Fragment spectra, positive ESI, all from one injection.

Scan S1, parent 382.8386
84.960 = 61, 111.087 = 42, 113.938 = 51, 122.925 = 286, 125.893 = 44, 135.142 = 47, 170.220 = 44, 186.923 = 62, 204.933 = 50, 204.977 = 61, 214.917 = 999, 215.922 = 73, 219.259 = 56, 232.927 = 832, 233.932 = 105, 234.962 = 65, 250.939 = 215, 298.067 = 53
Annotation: Likely inorganic or metal-containing ion. (p = 0.65). Observed at 1.2 min.

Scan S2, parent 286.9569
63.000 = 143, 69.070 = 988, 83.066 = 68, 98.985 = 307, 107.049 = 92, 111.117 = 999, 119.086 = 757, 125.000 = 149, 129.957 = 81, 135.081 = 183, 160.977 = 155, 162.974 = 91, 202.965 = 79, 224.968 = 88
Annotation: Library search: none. No confident formula. By mass alone: 69.070 C5H9+. Observed at 2.8 min.

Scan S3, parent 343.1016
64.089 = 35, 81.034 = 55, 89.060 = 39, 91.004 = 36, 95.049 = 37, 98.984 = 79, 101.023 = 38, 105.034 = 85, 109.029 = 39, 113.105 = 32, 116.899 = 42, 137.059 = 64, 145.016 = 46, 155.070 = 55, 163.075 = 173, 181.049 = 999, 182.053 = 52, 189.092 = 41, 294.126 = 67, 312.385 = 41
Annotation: Assigned ions: 181.049 C9H9O4+, 163.075 C10H11O2+, 137.059 C8H9O2+, 105.034 C7H5O+. Tentatively COc1cc(C(=O)OCC2OC(O)C(O)C(O)C2O)cc(OC)c1O or a related isomer (C15H20O10, [M+H-H2O]+). (p = 0.69). Observed at 7.4 min.
Structure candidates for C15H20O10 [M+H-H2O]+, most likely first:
- 69% COc1cc(C(=O)OCC2OC(O)C(O)C(O)C2O)cc(OC)c1O
- 31% something else

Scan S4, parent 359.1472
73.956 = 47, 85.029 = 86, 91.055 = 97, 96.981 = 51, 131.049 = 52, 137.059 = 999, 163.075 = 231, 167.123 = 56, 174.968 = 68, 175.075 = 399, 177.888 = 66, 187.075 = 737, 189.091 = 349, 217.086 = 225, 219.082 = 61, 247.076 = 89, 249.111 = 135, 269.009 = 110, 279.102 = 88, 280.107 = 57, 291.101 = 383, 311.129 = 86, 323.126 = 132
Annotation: Tentatively pinoresinol, COc1cc(C2OCC3C(c4ccc(O)c(OC)c4)OCC23)ccc1O or a related isomer (C20H22O6, [M+H]+). (p = 0.63). Observed at 7.5 min.
Structure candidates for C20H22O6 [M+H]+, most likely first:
- 28% pinoresinol, COc1cc(C2OCC3C(c4ccc(O)c(OC)c4)OCC23)ccc1O
- 8% COc1cc(C2c3cc(O)c(OC)cc3CC3C(O)OCC23)ccc1O
- 4% COc1ccc(C2OCC3C(c4ccc(OC)c(O)c4)OCC23)cc1O
- 4% COc1ccc(C2OCC3C(c4ccc(O)c(OC)c4)OCC23)cc1O
- 56% something else

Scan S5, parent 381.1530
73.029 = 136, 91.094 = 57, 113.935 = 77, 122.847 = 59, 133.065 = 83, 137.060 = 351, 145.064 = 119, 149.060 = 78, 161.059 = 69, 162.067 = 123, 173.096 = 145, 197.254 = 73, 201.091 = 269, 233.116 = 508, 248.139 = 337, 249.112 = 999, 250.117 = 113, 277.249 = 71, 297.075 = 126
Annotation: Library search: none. No confident formula. Precursor loses C5H8O4 to 249.112, C6H12O6 to 201.091. By mass alone: 137.060 C8H9O2+, 73.029 C3H5O2+. Observed at 7.6 min.

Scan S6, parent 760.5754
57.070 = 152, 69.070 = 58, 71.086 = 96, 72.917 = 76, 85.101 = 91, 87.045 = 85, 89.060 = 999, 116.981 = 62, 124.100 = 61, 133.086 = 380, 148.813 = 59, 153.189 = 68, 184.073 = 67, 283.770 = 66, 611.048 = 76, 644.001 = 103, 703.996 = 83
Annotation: Tentatively CCCCCCCCCCCCCCOCCOCCOCCOCCOCCOCCOCCOCCOCCOCCOCCOCCO or a related isomer (C38H78O13, [M+NH4]+). Class: Organooxygen compounds. (p = 0.59). Observed at 10.7 min.
Structure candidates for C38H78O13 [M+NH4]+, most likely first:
- 59% CCCCCCCCCCCCCCOCCOCCOCCOCCOCCOCCOCCOCCOCCOCCOCCOCCO
- 41% something else

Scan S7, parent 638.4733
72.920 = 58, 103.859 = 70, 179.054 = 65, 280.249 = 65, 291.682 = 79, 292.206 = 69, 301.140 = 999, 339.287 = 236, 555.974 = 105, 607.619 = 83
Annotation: Ion formula probably C33H69NO8P+. (p = 0.51). Observed at 13.5 min.

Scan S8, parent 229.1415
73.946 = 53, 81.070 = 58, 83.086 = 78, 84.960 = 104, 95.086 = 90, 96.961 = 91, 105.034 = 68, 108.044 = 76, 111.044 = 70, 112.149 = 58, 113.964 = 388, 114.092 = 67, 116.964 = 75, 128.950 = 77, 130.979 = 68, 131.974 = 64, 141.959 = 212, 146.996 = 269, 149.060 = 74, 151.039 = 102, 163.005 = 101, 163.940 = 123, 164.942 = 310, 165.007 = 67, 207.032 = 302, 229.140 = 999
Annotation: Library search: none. No confident formula. Observed at 15.0 min.

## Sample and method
The study covers: Bacteria, Fungi
Instrument: Q Exactive Plus
Preparation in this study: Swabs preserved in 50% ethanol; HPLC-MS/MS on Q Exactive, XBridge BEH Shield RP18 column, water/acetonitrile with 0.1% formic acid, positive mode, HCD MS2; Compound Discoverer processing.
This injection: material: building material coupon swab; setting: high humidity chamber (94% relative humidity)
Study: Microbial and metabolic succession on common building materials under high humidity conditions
